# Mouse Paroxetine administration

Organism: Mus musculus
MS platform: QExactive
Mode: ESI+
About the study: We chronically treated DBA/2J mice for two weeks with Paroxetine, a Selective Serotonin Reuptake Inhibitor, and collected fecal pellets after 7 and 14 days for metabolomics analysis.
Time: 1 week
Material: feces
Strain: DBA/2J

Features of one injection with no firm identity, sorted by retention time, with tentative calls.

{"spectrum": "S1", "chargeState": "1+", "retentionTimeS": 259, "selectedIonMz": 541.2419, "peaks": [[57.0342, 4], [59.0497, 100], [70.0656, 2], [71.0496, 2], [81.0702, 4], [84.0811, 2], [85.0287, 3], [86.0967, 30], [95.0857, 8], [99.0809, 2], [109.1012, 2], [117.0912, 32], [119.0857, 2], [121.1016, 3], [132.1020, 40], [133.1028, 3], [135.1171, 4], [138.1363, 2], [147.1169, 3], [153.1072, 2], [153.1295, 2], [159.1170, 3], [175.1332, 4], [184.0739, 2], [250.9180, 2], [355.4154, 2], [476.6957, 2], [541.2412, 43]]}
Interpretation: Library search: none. Formula candidates: C25H37N2O11+ 0.09. Low-mass fragments fit 95.0857 C7H11+, 86.0967 C5H12N+, 59.0497 C3H7O+.

{"spectrum": "S2", "chargeState": "1+", "retentionTimeS": 263, "selectedIonMz": 283.1724, "peaks": [[57.0705, 3], [67.0543, 2], [69.0704, 2], [73.0289, 13, "C3H5O2+"], [81.0702, 8, "C6H9+"], [83.0855, 2], [86.0967, 2], [87.0443, 7, "C4H7O2+"], [89.0599, 100, "C4H9O2+"], [90.0631, 3], [93.0701, 2], [95.0855, 7, "C7H11+"], [107.0856, 3], [109.0653, 2], [109.1014, 3], [121.1015, 3], [133.0861, 44, "C6H13O3+"], [151.0974, 3], [152.0580, 2], [158.9834, 2], [163.0764, 2], [177.1122, 11, "C8H17O4+"], [223.1161, 2], [239.1493, 18, "C10H23O6+ loss of C2H4O"], [242.2843, 9], [265.2161, 3], [267.1430, 2], [283.1736, 4, "C12H27O7+ precursor"]]}
Interpretation: C12H27O7+; most likely C12H26O7 as [M+H]+. No structure assigned. Confidence 0.78.
Structure candidates for C12H26O7 [M+H]+, most likely first: Hexaethylene glycol, OCCOCCOCCOCCOCCOCCO (0.45); other (0.55)

{"spectrum": "S3", "chargeState": "1+", "retentionTimeS": 270, "selectedIonMz": 944.5629, "peaks": [[71.0497, 42, "C4H7O+"], [81.0702, 8, "C6H9+"], [83.0493, 12, "C5H7O+"], [85.0286, 100, "C4H5O2+"], [91.0390, 7, "C3H7O3+"], [95.0857, 32, "C7H11+"], [107.0856, 7, "C8H11+"], [109.1015, 14, "C8H13+"], [111.0437, 25, "C6H7O2+"], [121.1013, 11, "C9H13+"], [127.0395, 8, "C6H7O3+"], [129.0551, 43, "C6H9O3+"], [137.1324, 8, "C10H17+"], [141.0188, 36, "C6H5O4+"], [145.0498, 14, "C6H9O4+"], [147.0654, 27, "C6H11O4+"], [149.1334, 9, "C11H17+"], [163.0601, 9, "C6H11O5+"], [175.1488, 11, "C13H19+"], [177.1635, 11, "C13H21+"], [191.1793, 9, "C14H23+"], [205.1957, 12, "C15H25+"], [217.1952, 9, "C16H25+"], [339.2509, 24], [371.7473, 8], [407.3697, 9, "C30H47+"], [425.3779, 31, "C30H49O+"], [624.5161, 8]]}
Interpretation: Likely CC1OC(OC2C(OC3C(OC4CCC5(C)C(CCC6(C)C5CC=C5C7CC(C)(C)CC(O)C7(C)CCC56C)C4(C)C)OC(C(=O)O)C(O)C3O)OC(CO)C(O)C2O)C(O)C(O)C1O or a close isomer (C48H78O17, [M+NH4]+). Class: Organooxygen compounds. Confidence 0.89.
Structure candidates for C48H78O17 [M+NH4]+, most likely first: CC1OC(OC2C(OC3C(OC4CCC5(C)C(CCC6(C)C5CC=C5C7CC(C)(C)CC(O)C7(C)CCC56C)C4(C)C)OC(C(=O)O)C(O)C3O)OC(CO)C(O)C2O)C(O)C(O)C1O (0.22); other (0.78)
